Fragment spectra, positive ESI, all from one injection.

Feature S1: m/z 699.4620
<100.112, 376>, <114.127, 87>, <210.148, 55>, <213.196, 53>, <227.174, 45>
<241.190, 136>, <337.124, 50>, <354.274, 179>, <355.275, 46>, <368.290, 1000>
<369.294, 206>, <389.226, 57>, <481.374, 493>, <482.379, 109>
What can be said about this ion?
Low-mass fragments fit 114.127 C7H16N+, 100.112 C6H14N+. tR 3.5 min.

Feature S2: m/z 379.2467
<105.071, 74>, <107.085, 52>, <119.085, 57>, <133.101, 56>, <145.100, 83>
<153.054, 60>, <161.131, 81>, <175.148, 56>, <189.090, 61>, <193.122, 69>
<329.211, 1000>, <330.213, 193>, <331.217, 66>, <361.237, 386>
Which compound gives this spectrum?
C22H35O5+; most likely C22H34O5 as [M+H]+. No structure assigned. (p = 0.82). tR 3.5 min.
Peaks: 105.071 = C8H9+ | 107.085 = C8H11+ | 119.085 = C9H11+ | 133.101 = C10H13+ | 153.054 = C8H9O3+ | 161.131 = C12H17+ | 175.148 = C13H19+ | 189.090 = C12H13O2+ loss of C10H22O3 | 193.122 = C12H17O2+ loss of C10H18O3 | 329.211 = C21H29O3+ loss of CH6O2 | 361.237 = C22H33O4+ loss of H2O

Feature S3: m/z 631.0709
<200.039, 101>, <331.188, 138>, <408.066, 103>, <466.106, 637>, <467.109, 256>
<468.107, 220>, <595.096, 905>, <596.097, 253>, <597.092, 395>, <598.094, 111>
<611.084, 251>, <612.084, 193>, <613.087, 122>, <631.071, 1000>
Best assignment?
C24H30Cl2N2NaO8S2+; most likely C24H30Cl2N2O8S2 as [M+Na]+. No structure assigned. This ion alone may not settle the call. (p = 0.75). tR 3.5 min.
Peaks: 595.096 = C24H29ClN2NaO8S2+ loss of HCl | 631.071 = C24H30Cl2N2NaO8S2+ (precursor)

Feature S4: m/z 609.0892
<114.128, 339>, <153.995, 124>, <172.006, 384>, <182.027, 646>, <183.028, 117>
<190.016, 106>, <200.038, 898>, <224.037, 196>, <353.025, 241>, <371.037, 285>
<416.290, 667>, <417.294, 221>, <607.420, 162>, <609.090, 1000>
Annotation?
C24H31Cl2N2O8S2+; most likely C24H30Cl2N2O8S2 as [M+H]+. No structure assigned. (p = 0.79). tR 3.6 min.
Peaks: 114.128 = C7H16N+ | 153.995 = C6H4NO2S+ | 172.006 = C6H6NO3S+ | 182.027 = C8H8NO2S+ | 190.016 = C6H8NO4S+ | 200.038 = C8H10NO3S+ | 224.037 = C10H10NO3S+ | 609.090 = C24H31Cl2N2O8S2+ (precursor)

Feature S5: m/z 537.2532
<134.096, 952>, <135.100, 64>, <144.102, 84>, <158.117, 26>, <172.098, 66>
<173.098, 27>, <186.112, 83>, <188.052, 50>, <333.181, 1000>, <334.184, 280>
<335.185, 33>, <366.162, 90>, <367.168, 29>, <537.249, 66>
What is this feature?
C29H37N4O4S+; most likely C29H36N4O4S as [M+H]+. No structure assigned. Likely class: Carboxylic acids and derivatives. (p = 0.90). tR 3.6 min.
Peaks: 134.096 = C9H12N+ | 144.102 = C7H14NO2+ | 186.112 = C9H16NO3+ | 188.052 = C11H10NS+ | 333.181 = C18H25N2O4+ | 366.162 = C21H24N3OS+ loss of C8H13NO3 | 537.249 = C29H37N4O4S+ (precursor)
Candidates for C29H36N4O4S [M+H]+, with the chance of each: CC(O)C(=O)NC(C(=O)N(C)C(Cc1ccccc1)C(=O)NC(Cc1ccccc1)c1nccs1)C(C)C (in silico) (8%) | COCC(=O)NC(C(=O)N(C)C(Cc1ccccc1)C(=O)NC(Cc1ccccc1)c1nccs1)C(C)C (in silico) (4%) | other (88%)

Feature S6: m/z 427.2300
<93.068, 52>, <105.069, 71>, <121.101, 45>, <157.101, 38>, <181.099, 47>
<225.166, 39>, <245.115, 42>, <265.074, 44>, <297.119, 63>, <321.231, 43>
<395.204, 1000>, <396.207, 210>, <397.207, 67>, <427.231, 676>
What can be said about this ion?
Neutral losses: CH4O to 395.204. Low-mass fragments fit 105.069 C8H9+. tR 3.6 min.

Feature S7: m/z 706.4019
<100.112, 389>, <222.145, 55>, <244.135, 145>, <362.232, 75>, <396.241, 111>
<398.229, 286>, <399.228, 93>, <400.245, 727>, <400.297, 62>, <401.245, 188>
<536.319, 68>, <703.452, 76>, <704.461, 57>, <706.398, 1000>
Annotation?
Low-mass fragments fit 100.112 C6H14N+. tR 3.6 min.

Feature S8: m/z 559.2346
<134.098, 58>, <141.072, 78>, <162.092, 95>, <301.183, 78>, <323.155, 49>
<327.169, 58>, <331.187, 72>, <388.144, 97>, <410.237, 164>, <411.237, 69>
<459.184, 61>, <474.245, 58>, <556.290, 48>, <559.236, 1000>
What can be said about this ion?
C29H36N4NaO4S+; most likely C29H36N4O4S as [M+Na]+. No structure assigned. This ion alone may not settle the call. (p = 0.82). tR 3.6 min.
Peaks: 141.072 = C6H14NaS+ | 162.092 = C10H12NO+ | 331.187 = C18H28NaO4+ | 388.144 = C21H23N3NaOS+ loss of C8H13NO3 | 559.236 = C29H36N4NaO4S+ (precursor)

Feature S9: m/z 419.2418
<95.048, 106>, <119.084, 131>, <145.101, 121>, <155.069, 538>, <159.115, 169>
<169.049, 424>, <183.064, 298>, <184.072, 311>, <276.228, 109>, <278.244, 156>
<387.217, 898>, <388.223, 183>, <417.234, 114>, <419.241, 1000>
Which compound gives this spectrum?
Neutral losses: CH4O to 387.217. Low-mass fragments fit 145.101 C11H13+. tR 3.6 min.

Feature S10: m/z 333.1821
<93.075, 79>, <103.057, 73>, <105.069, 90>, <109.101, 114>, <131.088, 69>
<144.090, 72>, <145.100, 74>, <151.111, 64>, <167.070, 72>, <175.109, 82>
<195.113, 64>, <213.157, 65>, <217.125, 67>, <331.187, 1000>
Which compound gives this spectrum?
Low-mass fragments fit 109.101 C8H13+, 105.069 C8H9+. tR 3.7 min.

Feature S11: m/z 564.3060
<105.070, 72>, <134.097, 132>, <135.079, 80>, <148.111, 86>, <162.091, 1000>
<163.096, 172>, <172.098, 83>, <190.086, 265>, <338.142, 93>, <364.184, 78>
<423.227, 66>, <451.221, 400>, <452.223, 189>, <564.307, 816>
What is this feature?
Low-mass fragments fit 148.111 C10H14N+, 134.097 C9H12N+, 105.070 C8H9+. tR 3.7 min.

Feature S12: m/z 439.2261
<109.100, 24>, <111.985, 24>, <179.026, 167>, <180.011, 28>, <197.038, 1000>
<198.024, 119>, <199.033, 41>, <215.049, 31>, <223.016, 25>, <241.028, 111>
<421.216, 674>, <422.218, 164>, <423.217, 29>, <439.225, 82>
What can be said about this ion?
Candidate ion formulas, none certain: C22H35N2O5S+ (score 0.46, explains 82%). Neutral losses: H2O to 421.216. tR 3.7 min.

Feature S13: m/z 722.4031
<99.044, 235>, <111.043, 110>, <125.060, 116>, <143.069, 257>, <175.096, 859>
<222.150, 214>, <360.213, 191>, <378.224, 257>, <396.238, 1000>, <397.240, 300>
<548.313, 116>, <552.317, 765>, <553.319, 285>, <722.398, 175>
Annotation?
Low-mass fragments fit 125.060 C7H9O2+. tR 3.7 min.

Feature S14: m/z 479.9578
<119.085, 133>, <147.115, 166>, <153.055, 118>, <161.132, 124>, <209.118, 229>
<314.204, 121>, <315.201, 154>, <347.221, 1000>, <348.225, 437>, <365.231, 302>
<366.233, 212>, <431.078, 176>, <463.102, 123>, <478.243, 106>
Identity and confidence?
Low-mass fragments fit 161.132 C12H17+, 119.085 C9H11+. tR 3.7 min.

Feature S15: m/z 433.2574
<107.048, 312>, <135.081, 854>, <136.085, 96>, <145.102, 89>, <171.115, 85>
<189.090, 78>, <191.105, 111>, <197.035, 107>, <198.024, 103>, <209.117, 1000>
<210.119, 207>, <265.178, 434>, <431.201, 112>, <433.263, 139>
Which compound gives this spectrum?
Tentatively CCCCOCC(O)COc1ccc(C(C)(C)c2ccc(OCC(O)CO)cc2)cc1 (C25H36O6, [M+H]+). (p = 0.51). tR 3.8 min.
Peaks: 107.048 = C7H7O+ | 135.081 = C9H11O+ | 145.102 = C11H13+ | 189.090 = C12H13O2+ | 191.105 = C12H15O2+ | 209.117 = C12H17O3+ | 265.178 = C16H25O3+ loss of C9H12O3 | 433.263 = C25H37O6+ (precursor)
Candidates for C25H36O6 [M+H]+, with the chance of each: CCCCOCC(O)COc1ccc(C(C)(C)c2ccc(OCC(O)CO)cc2)cc1 (51%) | CC(C)COCC(O)COc1ccc(C(C)(C)c2ccc(OCC(O)CO)cc2)cc1 (in silico) (3%) | other (46%)

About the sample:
Species: Cyanobacteria
Mass spectrometer: maXis
Project: Cyanobacteria Plate 32 33 34
